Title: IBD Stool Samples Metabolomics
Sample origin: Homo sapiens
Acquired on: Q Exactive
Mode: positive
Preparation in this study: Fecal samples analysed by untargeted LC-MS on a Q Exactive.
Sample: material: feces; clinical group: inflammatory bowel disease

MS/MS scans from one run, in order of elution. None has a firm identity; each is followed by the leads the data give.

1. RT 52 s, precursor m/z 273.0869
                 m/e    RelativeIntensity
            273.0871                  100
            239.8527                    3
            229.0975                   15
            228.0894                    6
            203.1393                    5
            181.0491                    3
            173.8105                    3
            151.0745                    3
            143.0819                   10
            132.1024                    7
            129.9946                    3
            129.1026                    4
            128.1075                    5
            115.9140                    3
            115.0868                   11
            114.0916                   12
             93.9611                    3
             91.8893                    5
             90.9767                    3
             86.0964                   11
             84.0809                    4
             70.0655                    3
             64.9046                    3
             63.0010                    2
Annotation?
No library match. Formula candidates: C14H13N2O4+, score 0.23. Neutral losses: CO2 to 229.0975. Low-mass fragments fit 143.0819 C6H11N2O2+, 132.1024 C6H14NO2+, 115.0868 C5H11N2O+.

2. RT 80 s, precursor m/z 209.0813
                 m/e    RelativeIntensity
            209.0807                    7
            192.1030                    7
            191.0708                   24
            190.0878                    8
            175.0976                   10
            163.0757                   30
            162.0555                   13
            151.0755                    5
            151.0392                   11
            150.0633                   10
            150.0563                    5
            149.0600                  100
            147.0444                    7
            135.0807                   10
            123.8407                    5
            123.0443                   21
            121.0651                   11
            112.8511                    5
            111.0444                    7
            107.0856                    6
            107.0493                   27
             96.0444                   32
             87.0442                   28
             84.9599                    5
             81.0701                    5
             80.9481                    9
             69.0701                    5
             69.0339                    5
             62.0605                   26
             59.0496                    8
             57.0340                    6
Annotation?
C11H13O4+; most likely C11H12O4 as [M+H]+. No structure assigned. A better scan would help confirm this.

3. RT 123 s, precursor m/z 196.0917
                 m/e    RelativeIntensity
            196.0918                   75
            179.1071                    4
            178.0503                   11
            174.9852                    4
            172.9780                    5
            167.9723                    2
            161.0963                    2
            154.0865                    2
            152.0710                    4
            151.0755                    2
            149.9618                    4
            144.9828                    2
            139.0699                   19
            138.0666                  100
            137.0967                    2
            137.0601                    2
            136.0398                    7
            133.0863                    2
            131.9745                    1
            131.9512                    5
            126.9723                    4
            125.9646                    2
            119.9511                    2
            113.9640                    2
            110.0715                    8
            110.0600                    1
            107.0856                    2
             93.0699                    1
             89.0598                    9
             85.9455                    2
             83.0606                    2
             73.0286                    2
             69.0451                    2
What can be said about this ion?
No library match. Formula: undetermined. Low-mass fragments fit 110.0715 C5H8N3+.
